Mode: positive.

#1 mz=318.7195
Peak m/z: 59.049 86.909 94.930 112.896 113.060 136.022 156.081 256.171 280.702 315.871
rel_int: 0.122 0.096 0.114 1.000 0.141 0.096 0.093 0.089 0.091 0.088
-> Likely inorganic or metal-containing ion. The spectrum may be mixed. tR 22.4 min. CE 35.

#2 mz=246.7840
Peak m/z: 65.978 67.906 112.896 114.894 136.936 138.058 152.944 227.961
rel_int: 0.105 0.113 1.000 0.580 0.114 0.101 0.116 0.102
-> Likely inorganic or metal-containing ion. A better scan would help confirm this. tR 22.4 min. CE 35.

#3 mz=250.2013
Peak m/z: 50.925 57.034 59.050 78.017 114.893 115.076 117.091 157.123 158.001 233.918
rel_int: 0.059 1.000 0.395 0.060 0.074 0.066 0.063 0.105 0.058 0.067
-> Best ion formula, uncertain: C12H28NO4+. tR 22.4 min. CE 35.
Fragment ions: 57.034 C3H5O+ | 59.050 C3H7O+ | 115.076 C6H11O2+ | 117.091 C6H13O2+ | 157.123 C9H17O2+ loss of C3H11NO2
Candidates for C12H24O4 [M+NH4]+, with the chance of each: C=CCOCC(C)OCC(C)OCC(C)O: 0.31 | 2-[2-(2-prop-2-enoxypropoxy)propoxy]propan-1-ol, C=CCOC(C)COC(C)COC(C)CO: 0.05 | none of these: 0.64

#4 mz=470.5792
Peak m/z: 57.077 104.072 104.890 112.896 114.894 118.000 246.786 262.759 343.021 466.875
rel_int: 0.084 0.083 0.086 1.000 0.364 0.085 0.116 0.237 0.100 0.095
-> Likely inorganic or metal-containing ion. tR 22.5 min. CE 35.

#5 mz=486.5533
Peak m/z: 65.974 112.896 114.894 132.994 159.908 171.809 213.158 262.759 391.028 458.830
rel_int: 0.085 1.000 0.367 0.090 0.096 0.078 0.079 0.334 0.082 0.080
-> Likely inorganic or metal-containing ion. tR 22.5 min. CE 35.

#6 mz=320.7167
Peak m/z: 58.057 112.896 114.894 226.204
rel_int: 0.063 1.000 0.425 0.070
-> Likely inorganic or metal-containing ion. tR 22.4 min. CE 35.

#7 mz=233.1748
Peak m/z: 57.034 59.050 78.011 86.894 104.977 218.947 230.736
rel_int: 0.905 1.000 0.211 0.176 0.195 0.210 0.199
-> Best ion formula, uncertain: C12H25O4+. tR 22.4 min. CE 35.
Fragment ions: 57.034 C3H5O+ | 59.050 C3H7O+
Candidates, with the chance of each: Tetrapropylene glycol, CC(O)COC(C)COC(C)COC(C)CO as [M+H-H2O]+: 0.09 | 3-[3-(3-prop-2-enoxypropoxy)propoxy]propan-1-ol, C=CCOCCCOCCCOCCCO as [M+H]+: 0.05 | CCCCCC(=O)OC(C)COCC(C)O as [M+H]+ (in silico): 0.04 | none of these: 0.82

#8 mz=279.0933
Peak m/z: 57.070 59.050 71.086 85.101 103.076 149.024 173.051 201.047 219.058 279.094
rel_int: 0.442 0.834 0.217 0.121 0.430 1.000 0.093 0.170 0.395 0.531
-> Best ion formula, uncertain: C18H16OP+. The spectrum may be mixed. tR 22.4 min. CE 35.

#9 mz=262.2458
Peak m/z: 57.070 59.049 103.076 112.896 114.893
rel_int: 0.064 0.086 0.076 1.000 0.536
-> Composition C15H33O3+; not identified further. The selected precursor is its M+1 isotope peak. The spectrum may be mixed. tR 22.4 min. CE 35.

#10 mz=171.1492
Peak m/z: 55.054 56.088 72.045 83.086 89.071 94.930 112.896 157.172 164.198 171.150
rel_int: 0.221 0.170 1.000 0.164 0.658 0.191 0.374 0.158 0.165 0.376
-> [M+H]+ of C9H18N2O; best candidate, uncertain: 3-Cyclohexyl-1,1-dimethylurea, CN(C)C(=O)NC1CCCCC1. tR 22.4 min. CE 35.
Fragment ions: 55.054 C4H7+ | 72.045 C3H6NO+ loss of C6H13N | 83.086 C6H11+ loss of C3H8N2O | 89.071 C3H9N2O+ loss of C6H10 | 171.150 C9H19N2O+ precursor
Candidates for C9H18N2O [M+H]+, with the chance of each: 3-Cyclohexyl-1,1-dimethylurea, CN(C)C(=O)NC1CCCCC1: 0.59 | N,N,4,4,6-pentamethyl-5,6-dihydro-1,3-oxazin-2-amine, CC1CC(C)(C)N=C(N(C)C)O1: 0.05 | none of these: 0.36

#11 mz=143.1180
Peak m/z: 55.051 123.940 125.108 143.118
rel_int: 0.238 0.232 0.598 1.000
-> C7H15N2O+; most likely C7H14N2O as [M+H]+. No structure assigned. tR 22.4 min. CE 35.
Fragment ions: 125.108 C7H13N2+ loss of H2O | 143.118 C7H15N2O+ precursor
Candidates for C7H14N2O [M+H]+, with the chance of each: CC(C)(O)CC(C)(N)C#N (in silico): 0.07 | N-(4-methyl-3,4,5,6-tetrahydro-2H-azepin-7-yl)hydroxylamine, CC1CCN=C(NO)CC1: 0.05 | none of these: 0.88

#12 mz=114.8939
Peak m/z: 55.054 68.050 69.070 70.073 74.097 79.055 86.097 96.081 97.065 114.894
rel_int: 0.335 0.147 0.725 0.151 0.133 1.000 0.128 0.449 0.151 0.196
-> No confident match or formula. tR 22.4 min. CE 35.

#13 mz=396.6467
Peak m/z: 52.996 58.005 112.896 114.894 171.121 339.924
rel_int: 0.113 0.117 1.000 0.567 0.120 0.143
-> Likely inorganic or metal-containing ion. tR 22.4 min. CE 35.

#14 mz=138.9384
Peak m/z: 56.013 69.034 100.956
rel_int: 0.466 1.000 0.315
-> Best ion formula, uncertain: C4HClNaS+. A better scan would help confirm this. Some main peaks are unassigned, so the spectrum may be mixed. tR 22.4 min. CE 35.

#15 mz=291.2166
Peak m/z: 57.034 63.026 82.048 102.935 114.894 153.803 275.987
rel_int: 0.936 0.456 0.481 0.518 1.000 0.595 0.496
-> Best ion formula, uncertain: C15H31O5+. A better scan would help confirm this. Some main peaks are unassigned, so the spectrum may be mixed. tR 22.4 min. CE 35.

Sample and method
Organism: Vibrio cholerae
Acquired on: Thermo Fusion Orbitrap
Method: hilic pos
Strain: N16961 background
Material: bacterial cells
Sample: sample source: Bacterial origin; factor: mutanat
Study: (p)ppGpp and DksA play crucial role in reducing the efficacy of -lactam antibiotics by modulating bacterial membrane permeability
